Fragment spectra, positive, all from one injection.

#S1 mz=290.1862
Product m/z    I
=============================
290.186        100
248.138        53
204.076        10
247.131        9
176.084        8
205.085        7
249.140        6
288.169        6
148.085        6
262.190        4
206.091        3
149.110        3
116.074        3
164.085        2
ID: Likely formula C16H23N3O2 ([M+H]+, ion C16H24N3O2+). Retention 194 s.
Assigned peaks: 148.085 C8H10N3+; 204.076 C10H10N3O2+; 248.138 C13H18N3O2+; 262.190 C15H24N3O+; 290.186 C16H24N3O2+ (precursor)

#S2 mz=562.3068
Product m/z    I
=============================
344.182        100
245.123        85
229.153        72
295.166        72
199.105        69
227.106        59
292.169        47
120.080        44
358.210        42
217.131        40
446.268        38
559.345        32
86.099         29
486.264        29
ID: No confident formula. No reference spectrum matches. Retention 210 s.

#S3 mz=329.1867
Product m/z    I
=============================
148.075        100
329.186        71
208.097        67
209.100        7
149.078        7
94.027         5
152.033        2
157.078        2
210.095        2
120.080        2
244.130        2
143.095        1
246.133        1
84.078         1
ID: Best ion formula, uncertain: C19H25N2O3+. Retention 211 s.
Assigned peaks: 148.075 C9H10NO+; 208.097 C11H14NO3+; 329.186 C19H25N2O3+ (precursor)

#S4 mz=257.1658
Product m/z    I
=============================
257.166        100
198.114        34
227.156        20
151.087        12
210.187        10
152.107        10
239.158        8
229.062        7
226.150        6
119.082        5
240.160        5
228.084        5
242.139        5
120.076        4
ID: Best ion formula, uncertain: C16H21N2O+. Retention 197 s.
Assigned peaks: 151.087 C8H11N2O+; 152.107 C9H14NO+; 227.156 C15H19N2+; 257.166 C16H21N2O+ (precursor)

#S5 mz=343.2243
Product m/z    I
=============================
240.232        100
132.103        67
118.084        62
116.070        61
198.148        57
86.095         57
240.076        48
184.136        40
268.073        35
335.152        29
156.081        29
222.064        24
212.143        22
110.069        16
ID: By mass alone: 132.103 C6H14NO2+, 116.070 C5H10NO2+, 86.095 C5H12N+. No confident formula. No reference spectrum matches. Retention 210 s.

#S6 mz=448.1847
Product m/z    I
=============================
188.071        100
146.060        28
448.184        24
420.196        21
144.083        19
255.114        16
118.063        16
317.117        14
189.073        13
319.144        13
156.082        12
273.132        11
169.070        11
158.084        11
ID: Best ion formula, uncertain: C25H26N3O5+. A better scan would help confirm this. Retention 206 s.
Assigned peaks: 146.060 C9H8NO+; 156.082 C11H10N+; 188.071 C11H10NO2+; 317.117 C21H17O3+; 319.144 C20H19N2O2+; 448.184 C25H26N3O5+ (precursor)

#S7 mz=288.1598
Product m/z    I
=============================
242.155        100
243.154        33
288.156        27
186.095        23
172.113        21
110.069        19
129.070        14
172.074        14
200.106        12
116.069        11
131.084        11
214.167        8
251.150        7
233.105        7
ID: Likely formula C17H21NO3 ([M+H]+, ion C17H22NO3+). Retention 214 s.
Assigned peaks: 116.069 C5H10NO2+; 129.070 C10H9+; 131.084 C10H11+; 172.074 C11H10NO+; 172.113 C12H14N+; 200.106 C13H14NO+; 242.155 C16H20NO+; 288.156 C17H22NO3+ (precursor)

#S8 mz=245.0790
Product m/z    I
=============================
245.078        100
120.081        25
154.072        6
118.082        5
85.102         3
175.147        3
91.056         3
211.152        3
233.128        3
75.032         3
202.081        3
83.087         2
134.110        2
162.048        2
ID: By mass alone: 85.102 C6H13+, 83.087 C6H11+. No confident formula. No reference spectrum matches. Retention 211 s.

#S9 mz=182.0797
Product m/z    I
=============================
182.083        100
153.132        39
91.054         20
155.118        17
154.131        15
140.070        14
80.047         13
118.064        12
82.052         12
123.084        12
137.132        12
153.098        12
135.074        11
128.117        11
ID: Precursor loses C2H2O to 140.070, CH2O2 + H2O to 118.064. No confident formula. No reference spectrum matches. Retention 214 s.

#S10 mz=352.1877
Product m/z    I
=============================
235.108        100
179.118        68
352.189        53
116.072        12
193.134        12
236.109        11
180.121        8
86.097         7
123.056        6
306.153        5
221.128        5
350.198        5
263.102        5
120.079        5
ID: By mass alone: 116.072 C5H10NO2+, 86.097 C5H12N+. Tentative formulas, best first: C17H26N3O5+, score 0.12. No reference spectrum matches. Retention 193 s.

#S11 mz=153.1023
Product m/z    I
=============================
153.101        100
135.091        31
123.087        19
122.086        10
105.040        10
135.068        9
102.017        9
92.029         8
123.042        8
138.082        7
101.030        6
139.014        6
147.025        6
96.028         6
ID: Best ion formula, uncertain: C8H13N2O+. Retention 211 s.

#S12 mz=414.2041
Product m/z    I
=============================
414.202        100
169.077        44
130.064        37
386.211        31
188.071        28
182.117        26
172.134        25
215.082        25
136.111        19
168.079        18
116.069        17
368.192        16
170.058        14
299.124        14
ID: Likely formula C22H27N3O5 ([M+H]+, ion C22H28N3O5+). Retention 196 s.
Assigned peaks: 116.069 C5H10NO2+; 130.064 C9H8N+; 136.111 C9H14N+; 168.079 C12H10N+; 169.077 C11H9N2+; 170.058 C11H8NO+; 172.134 C9H18NO2+; 182.117 C10H16NO2+; 188.071 C11H10NO2+; 215.082 C12H11N2O2+; 299.124 C18H19O4+; 414.202 C22H28N3O5+ (precursor)

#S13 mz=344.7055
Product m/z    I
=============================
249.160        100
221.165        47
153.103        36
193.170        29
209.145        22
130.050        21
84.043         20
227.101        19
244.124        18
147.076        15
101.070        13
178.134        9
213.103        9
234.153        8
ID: By mass alone: 101.070 C4H9N2O+. No confident formula. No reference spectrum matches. Retention 193 s.

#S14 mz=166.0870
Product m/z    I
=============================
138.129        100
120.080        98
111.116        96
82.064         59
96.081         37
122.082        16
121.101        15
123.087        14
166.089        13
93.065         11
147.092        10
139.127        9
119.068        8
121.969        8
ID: Ion formula C9H12NO2+; adduct and structure open. Possibly formed in the source. Retention 196 s.

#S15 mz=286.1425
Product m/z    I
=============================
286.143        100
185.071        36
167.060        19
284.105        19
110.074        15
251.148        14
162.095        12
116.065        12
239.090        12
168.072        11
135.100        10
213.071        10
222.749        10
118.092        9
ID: Ion formula C15H21NNaO3+; adduct and structure open. Another ion of the same compound would help confirm this. Retention 196 s.

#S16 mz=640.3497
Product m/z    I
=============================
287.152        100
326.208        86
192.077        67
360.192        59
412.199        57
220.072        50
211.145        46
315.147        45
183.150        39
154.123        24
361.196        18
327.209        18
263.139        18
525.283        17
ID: Likely formula C32H45N7O7 ([M+H]+, ion C32H46N7O7+). Likely class: Carboxylic acids and derivatives. Retention 198 s.
Assigned peaks: 154.123 C9H16NO+; 183.150 C10H19N2O+; 192.077 C9H10N3O2+; 220.072 C10H10N3O3+; 263.139 C14H19N2O3+; 412.199 C21H26N5O4+

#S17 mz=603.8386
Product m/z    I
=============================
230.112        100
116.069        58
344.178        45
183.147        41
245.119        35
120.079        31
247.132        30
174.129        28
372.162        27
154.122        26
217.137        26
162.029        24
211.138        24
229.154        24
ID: By mass alone: 116.069 C5H10NO2+. No confident formula. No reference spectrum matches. Retention 205 s.

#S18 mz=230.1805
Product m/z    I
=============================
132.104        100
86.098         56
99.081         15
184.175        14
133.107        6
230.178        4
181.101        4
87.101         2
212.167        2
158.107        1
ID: Precursor loses CH2O2 to 184.175. No confident formula. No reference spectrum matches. Retention 191 s.

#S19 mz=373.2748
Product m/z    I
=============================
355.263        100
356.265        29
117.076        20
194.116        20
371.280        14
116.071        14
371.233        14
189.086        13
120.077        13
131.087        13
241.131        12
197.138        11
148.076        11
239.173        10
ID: Best ion formula, uncertain: C24H37O3+. Much of the strong signal is not assigned to this ion. Retention 211 s.

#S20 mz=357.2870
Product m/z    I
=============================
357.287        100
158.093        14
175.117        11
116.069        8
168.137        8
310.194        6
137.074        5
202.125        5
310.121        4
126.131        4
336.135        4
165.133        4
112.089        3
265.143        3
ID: [M+H]+ of C18H36N4O3; probably Arg-C12:0, CCCCCCCCCCCC(=O)NC(CCCNC(=N)N)C(=O)O or a near isomer. A better scan would help confirm this. Retention 198 s.
Ranked candidates for C18H36N4O3 [M+H]+: Arg-C12:0, CCCCCCCCCCCC(=O)NC(CCCNC(=N)N)C(=O)O 35%; something else 65%
Assigned peaks: 158.093 C6H12N3O2+; 165.133 C5H17N4O2+; 168.137 C10H18NO+; 175.117 C6H15N4O2+; 357.287 C18H37N4O3+ (precursor)

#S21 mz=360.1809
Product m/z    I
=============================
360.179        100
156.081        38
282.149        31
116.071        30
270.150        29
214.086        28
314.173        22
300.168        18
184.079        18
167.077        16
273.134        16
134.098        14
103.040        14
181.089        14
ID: Best ion formula, uncertain: C20H26NO5+. Retention 195 s.
Ranked candidates for C20H25NO5 [M+H]+: C=CCOC(=O)C1=C(c2cccc(COC)c2)CC2C(C(C)O)C(O)N12 4%; CCC(C)C=C(C)C=Cc1cc2c(cn1)C(=O)C(C)(O)C2(O)C(=O)OC 4%; CCOC(=O)Oc1c2ccc(C(=O)NO)ccc-2c(CCC(C)C)c1C 3%; something else 89%
Assigned peaks: 103.040 C4H7O3+; 116.071 C5H10NO2+; 156.081 C11H10N+; 214.086 C13H12NO2+; 270.150 C17H20NO2+; 282.149 C18H20NO2+; 314.173 C19H24NO3+

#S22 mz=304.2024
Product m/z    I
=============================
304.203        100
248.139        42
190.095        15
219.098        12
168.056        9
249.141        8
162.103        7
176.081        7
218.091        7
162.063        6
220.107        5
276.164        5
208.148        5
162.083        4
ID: Likely formula C17H25N3O2 ([M+H]+, ion C17H26N3O2+). A better scan would help confirm this. Retention 212 s.
Assigned peaks: 176.081 C9H10N3O+; 190.095 C10H12N3O+; 218.091 C11H12N3O2+; 220.107 C11H14N3O2+; 248.139 C13H18N3O2+; 304.203 C17H26N3O2+ (precursor)

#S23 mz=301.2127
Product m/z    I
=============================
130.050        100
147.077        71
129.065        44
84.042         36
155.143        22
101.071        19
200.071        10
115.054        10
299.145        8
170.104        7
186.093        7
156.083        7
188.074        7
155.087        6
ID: Tentatively Gln-C10:0, CCCCCCCCCC(=O)NC(CCC(N)=O)C(=O)O or a related isomer (C15H28N2O4, [M+H]+). Likely class: Carboxylic acids and derivatives. Retention 195 s.
Ranked candidates for C15H28N2O4 [M+H]+: Gln-C10:0, CCCCCCCCCC(=O)NC(CCC(N)=O)C(=O)O 22%; something else 78%
Assigned peaks: 101.071 C4H9N2O+; 115.054 C9H7+; 129.065 C5H9N2O2+; 130.050 C5H8NO3+; 147.077 C5H11N2O3+; 155.143 C10H19O+

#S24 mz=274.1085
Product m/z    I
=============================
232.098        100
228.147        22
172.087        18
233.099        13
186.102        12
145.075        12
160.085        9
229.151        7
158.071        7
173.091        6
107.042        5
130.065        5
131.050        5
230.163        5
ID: Precursor loses C2H2O to 232.098. By mass alone: 130.065 C9H8N+. No confident formula. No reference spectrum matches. Retention 197 s.

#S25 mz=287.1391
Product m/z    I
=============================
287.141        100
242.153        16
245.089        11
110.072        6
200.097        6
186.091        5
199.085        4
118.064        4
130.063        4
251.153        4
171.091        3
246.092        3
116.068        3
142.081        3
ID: Best ion formula, uncertain: C16H19N2O3+. Retention 215 s.

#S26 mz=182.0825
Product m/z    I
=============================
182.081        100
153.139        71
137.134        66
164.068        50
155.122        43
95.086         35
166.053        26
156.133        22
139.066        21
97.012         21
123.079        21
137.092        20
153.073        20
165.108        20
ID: Best ion formula, uncertain: C9H12NO3+. A better scan would help confirm this. Much of the strong signal is not assigned to this ion. Retention 210 s.

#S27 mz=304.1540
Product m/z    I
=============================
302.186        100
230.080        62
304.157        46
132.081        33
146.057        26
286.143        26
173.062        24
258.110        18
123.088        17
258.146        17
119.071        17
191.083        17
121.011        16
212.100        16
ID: Best ion formula, uncertain: C17H22NO4+. Retention 200 s.

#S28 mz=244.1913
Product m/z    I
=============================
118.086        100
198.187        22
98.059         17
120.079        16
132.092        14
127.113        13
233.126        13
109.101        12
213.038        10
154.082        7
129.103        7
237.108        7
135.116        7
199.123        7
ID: Likely formula C13H25NO3 ([M+H]+, ion C13H26NO3+). Retention 210 s.
Ranked candidates for C13H25NO3 [M+H]+: Val-C8:0, CCCCCCCC(=O)NC(C(=O)O)C(C)C 22%; 2-(octanoylamino)pentanoic acid, CCCCCCCC(=O)NC(CCC)C(=O)O 15%; something else 63%
Assigned peaks: 98.059 C5H8NO+; 109.101 C8H13+; 118.086 C5H12NO2+; 120.079 C8H10N+; 127.113 C8H15O+; 135.116 C10H15+

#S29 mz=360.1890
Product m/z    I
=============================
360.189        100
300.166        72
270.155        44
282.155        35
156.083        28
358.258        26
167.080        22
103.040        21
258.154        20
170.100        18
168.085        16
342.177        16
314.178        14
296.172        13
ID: Precursor loses H2O to 342.177, C2H4O2 to 300.166, CH2O2 + H2O to 296.172. No confident formula. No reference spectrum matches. Retention 191 s.

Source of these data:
Species: Klebsiella pneumoniae
MS platform: maXis 4G
Preparation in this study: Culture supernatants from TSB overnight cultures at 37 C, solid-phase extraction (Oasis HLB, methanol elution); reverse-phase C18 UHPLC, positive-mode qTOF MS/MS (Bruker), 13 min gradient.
Extract: solid-phase extraction, methanol eluate
Medium: tryptic soy broth
Material: culture supernatant
Study: AMG Bloom Attack
Keywords: bacteria, cultures, bloom
MassIVE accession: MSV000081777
